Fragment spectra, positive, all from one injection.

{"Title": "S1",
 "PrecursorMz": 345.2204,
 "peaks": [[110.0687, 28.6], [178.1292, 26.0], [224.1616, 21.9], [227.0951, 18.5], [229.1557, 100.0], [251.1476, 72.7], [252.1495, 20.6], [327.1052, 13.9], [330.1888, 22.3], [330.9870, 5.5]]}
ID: Tentative formulas, best first: C17H33N2O3S+ 0.19. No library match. RT = 3.3 min

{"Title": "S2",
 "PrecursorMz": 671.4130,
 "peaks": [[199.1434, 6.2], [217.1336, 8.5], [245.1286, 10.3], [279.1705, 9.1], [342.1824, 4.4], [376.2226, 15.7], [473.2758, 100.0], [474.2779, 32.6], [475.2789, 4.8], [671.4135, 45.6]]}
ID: [M+H]+ of C35H54N6O7; a weak lead is CC(C)CC(NC(=O)C(Cc1ccccc1)NC(=O)C1CCCN1C(=O)C1CCCN1C(=O)C(NC(=O)C(N)C(C)C)C(C)C)C(=O)O or something close to it. Class: Polypeptides. (p = 0.58). RT = 3.5 min.
Peak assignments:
671.4135: C35H55N6O7+ precursor
473.2758: C25H37N4O5+
245.1286: C14H17N2O2+
217.1336: C13H17N2O+
199.1434: C10H19N2O2+
Possible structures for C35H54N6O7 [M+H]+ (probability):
0.58 CC(C)CC(NC(=O)C(Cc1ccccc1)NC(=O)C1CCCN1C(=O)C1CCCN1C(=O)C(NC(=O)C(N)C(C)C)C(C)C)C(=O)O
0.05 CCC(C)C(NC(=O)C(Cc1ccccc1)NC(=O)C1CCCN1C(=O)C1CCCN1C(=O)C(NC(=O)C(N)C(C)C)C(C)C)C(=O)O (in silico)
0.37 none of these

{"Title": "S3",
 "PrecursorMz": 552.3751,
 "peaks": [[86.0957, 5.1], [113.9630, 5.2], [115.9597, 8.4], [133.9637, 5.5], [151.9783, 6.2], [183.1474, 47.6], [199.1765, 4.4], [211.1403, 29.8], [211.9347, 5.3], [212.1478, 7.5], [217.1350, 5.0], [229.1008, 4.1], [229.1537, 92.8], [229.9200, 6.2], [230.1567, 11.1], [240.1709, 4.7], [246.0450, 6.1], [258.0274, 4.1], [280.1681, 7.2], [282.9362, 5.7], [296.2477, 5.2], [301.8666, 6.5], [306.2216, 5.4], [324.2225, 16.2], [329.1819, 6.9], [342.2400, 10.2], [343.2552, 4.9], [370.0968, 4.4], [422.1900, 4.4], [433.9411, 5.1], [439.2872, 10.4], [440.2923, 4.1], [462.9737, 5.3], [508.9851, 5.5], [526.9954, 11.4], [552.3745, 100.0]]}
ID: Likely formula C28H49N5O6 ([M+H]+, ion C28H50N5O6+). (p = 0.76). RT = 3.5 min.
Peak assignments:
552.3745: C28H50N5O6+ precursor
439.2872: C22H39N4O5+
343.2552: C18H35N2O4+
329.1819: C14H25N4O5+
324.2225: C12H30N5O5+
280.1681: C19H22NO+
246.0450: C6H8N5O6+
240.1709: C12H22N3O2+
229.1537: C11H21N2O3+
229.1008: C18H13+
217.1350: C13H17N2O+
212.1478: C9H18N5O+
211.1403: C6H19N4O4+
183.1474: C10H19N2O+
86.0957: C5H12N+
Possible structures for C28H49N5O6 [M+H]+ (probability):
0.15 CC(C)CC(N)C(=O)N1CCCC1C(=O)NC(CC(C)C)C(=O)N1CCCC1C(=O)NC(CC(C)C)C(=O)O
0.03 CCC(C)C(N)C(=O)N1CCCC1C(=O)NC(C(=O)N1CCCC1C(=O)NC(C(=O)O)C(C)CC)C(C)CC (in silico)
0.82 none of these

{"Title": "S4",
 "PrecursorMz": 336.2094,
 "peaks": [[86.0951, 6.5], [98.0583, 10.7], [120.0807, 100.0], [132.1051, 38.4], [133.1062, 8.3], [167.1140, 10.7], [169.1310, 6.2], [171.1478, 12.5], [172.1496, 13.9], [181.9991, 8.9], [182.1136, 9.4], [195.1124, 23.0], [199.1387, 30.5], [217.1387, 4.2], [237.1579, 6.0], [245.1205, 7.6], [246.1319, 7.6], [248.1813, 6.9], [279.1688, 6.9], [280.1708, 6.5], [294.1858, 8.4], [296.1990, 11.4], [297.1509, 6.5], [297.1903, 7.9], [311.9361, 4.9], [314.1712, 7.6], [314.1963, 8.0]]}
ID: By mass alone: 120.0807 C8H10N+, 86.0951 C5H12N+. Often a marker: 120.0807 (phenylalanine immonium); isomers are possible. No confident formula. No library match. RT = 3.6 min

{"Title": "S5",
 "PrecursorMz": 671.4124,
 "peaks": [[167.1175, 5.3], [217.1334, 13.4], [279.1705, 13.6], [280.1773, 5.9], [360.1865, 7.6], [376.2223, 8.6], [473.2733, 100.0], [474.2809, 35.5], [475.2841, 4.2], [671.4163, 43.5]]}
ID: [M+H]+ of C35H54N6O7; a weak lead is CC(C)CC(NC(=O)C(Cc1ccccc1)NC(=O)C1CCCN1C(=O)C1CCCN1C(=O)C(NC(=O)C(N)C(C)C)C(C)C)C(=O)O or something close to it. Class: Polypeptides. (p = 0.54). RT = 3.7 min.
Peak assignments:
671.4163: C35H55N6O7+ precursor
474.2809: C27H40NO6+
217.1334: C13H17N2O+
167.1175: C9H15N2O+
Possible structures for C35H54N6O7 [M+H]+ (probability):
0.54 CC(C)CC(NC(=O)C(Cc1ccccc1)NC(=O)C1CCCN1C(=O)C1CCCN1C(=O)C(NC(=O)C(N)C(C)C)C(C)C)C(=O)O
0.05 CCC(C)C(NC(=O)C(Cc1ccccc1)NC(=O)C1CCCN1C(=O)C1CCCN1C(=O)C(NC(=O)C(N)C(C)C)C(C)C)C(=O)O (in silico)
0.41 none of these

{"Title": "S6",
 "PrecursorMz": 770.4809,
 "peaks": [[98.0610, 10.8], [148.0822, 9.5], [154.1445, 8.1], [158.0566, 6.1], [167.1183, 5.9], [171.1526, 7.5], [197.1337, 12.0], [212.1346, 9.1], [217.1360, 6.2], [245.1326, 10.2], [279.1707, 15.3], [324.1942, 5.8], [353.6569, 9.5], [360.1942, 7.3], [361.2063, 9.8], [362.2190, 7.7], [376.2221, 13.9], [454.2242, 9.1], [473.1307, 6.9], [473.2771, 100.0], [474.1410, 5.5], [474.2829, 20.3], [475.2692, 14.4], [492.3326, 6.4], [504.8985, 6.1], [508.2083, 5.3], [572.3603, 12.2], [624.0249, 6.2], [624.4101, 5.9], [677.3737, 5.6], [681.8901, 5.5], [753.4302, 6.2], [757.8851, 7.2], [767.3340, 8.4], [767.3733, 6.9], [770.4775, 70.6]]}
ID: Likely formula C40H63N7O8 ([M+H]+, ion C40H64N7O8+). Class: Polypeptides. A better scan would help confirm this. (p = 0.88). RT = 3.8 min.
Peak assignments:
770.4775: C40H64N7O8+ precursor
212.1346: C5H18N5O4+
167.1183: C9H15N2O+
98.0610: C5H8NO+
Possible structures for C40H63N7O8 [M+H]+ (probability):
0.13 CC(C)CC(NC(=O)C(Cc1ccccc1)NC(=O)C1CCCN1C(=O)C1CCCN1C(=O)C(NC(=O)C(NC(=O)C(N)C(C)C)C(C)C)C(C)C)C(=O)O (in silico)
0.87 none of these

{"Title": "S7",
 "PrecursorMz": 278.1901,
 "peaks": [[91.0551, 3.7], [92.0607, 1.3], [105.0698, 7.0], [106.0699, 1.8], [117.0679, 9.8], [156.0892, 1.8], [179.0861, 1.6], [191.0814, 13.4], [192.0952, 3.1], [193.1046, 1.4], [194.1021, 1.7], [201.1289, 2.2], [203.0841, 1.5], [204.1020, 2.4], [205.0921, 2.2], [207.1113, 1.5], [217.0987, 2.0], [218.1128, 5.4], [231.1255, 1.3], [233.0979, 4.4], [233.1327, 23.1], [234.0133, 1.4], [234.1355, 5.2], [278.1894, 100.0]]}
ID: The ion is C20H24N+. Class: Dibenzocycloheptenes. A better scan would help confirm this. (p = 0.96). RT = 4.2 min.
Peak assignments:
278.1894: C20H24N+ precursor
233.1327: C18H17+ (loss of C2H7N)
179.0861: C14H11+ (loss of C6H13N)
117.0679: C9H9+
105.0698: C8H9+
91.0551: C7H7+

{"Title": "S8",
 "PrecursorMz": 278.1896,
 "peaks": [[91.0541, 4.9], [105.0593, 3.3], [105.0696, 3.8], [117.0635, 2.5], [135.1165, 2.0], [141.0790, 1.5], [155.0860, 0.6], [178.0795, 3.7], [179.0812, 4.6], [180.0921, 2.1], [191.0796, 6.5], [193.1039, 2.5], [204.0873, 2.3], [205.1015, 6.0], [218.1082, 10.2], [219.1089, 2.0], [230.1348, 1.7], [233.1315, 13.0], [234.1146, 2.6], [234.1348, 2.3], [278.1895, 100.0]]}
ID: The ion is C20H24N+. A better scan would help confirm this. (p = 0.98). RT = 4.2 min.
Peak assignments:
278.1895: C20H24N+ precursor
233.1315: C18H17+ (loss of C2H7N)
205.1015: C16H13+ (loss of C4H11N)
155.0860: C12H11+
135.1165: C10H15+
105.0696: C8H9+
91.0541: C7H7+

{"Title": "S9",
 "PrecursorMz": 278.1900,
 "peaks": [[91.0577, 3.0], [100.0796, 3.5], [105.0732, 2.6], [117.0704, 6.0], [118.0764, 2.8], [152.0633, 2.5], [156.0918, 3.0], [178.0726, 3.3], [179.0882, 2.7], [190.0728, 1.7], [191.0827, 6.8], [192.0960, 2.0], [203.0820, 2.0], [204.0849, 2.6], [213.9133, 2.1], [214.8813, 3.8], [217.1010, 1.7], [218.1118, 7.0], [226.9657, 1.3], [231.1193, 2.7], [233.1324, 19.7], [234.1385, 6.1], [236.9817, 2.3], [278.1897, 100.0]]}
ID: The ion is C20H24N+. A better scan would help confirm this. RT = 4.2 min

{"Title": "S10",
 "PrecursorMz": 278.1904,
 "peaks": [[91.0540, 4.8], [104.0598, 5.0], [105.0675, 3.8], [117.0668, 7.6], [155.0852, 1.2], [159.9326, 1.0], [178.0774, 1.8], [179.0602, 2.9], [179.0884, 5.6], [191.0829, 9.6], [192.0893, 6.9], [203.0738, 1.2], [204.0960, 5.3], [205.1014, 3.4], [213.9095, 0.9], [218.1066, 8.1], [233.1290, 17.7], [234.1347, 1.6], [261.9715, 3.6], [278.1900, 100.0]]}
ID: The ion is C20H24N+. A better scan would help confirm this. (p = 0.96). RT = 4.2 min.
Peak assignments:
278.1900: C20H24N+ precursor
233.1290: C18H17+ (loss of C2H7N)
205.1014: C16H13+ (loss of C4H11N)
191.0829: C15H11+ (loss of C5H13N)
155.0852: C12H11+
91.0540: C7H7+

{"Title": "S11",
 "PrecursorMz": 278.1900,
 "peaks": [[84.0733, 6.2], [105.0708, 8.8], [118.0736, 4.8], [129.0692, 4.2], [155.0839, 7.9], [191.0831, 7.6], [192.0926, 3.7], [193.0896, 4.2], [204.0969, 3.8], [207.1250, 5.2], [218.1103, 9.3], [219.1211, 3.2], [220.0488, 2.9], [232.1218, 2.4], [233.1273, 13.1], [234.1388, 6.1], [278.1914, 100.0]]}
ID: The ion is C20H24N+. (p = 0.99). RT = 4.2 min.
Peak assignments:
278.1914: C20H24N+ precursor
191.0831: C15H11+ (loss of C5H13N)
155.0839: C12H11+
129.0692: C10H9+
105.0708: C8H9+

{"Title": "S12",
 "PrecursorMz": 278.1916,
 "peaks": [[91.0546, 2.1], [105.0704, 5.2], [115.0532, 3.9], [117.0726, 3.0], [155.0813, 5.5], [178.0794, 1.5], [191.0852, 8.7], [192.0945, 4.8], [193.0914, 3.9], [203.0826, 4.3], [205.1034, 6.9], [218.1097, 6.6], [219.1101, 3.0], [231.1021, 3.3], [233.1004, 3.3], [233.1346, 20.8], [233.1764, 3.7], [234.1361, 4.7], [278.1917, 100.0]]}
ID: The ion is C20H24N+. A better scan would help confirm this. RT = 4.2 min

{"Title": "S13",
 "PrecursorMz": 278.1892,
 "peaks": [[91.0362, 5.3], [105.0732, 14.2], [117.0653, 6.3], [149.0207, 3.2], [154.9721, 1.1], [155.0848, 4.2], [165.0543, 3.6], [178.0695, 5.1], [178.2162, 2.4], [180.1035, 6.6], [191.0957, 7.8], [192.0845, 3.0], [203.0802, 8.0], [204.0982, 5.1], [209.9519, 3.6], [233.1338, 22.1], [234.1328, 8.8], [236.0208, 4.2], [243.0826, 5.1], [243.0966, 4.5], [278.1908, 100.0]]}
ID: The ion is C20H24N+. RT = 4.3 min

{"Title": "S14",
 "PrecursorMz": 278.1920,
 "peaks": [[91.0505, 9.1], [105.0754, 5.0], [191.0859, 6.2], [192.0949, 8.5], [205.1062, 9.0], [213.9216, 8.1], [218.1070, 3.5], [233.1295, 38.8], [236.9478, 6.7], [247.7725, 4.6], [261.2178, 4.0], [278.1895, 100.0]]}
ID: The ion is C20H24N+. A better scan would help confirm this. RT = 4.3 min

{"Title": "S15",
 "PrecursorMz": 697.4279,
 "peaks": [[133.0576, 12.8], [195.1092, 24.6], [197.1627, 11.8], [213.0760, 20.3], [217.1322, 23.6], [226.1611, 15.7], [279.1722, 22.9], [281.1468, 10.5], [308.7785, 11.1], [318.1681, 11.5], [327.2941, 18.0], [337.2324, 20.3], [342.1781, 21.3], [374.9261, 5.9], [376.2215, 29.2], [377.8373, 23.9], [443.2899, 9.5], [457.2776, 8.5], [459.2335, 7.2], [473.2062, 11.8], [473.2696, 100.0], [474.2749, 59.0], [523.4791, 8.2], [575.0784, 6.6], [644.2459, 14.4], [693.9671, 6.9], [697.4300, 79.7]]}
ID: Likely formula C37H56N6O7 ([M+H]+, ion C37H57N6O7+). Class: Polypeptides. A better scan would help confirm this. (p = 0.87). RT = 4.3 min.
Peak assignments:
697.4300: C37H57N6O7+ precursor
473.2062: C23H29N4O7+
217.1322: C13H17N2O+
195.1092: C5H15N4O4+

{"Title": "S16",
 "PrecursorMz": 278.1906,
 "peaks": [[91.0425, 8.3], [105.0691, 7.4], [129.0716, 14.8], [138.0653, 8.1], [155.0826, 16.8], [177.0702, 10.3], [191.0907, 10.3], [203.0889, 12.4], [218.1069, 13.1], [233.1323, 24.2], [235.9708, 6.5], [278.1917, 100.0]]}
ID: The ion is C20H24N+. RT = 4.3 min

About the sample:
Species: Staphylococcus aureus
MS platform: maXis
Run details: clinical group: atopic dermatitis; extract: ethyl acetate/methanol 50/50, SPE Oasis HLB; material: bacterial isolate extract
Data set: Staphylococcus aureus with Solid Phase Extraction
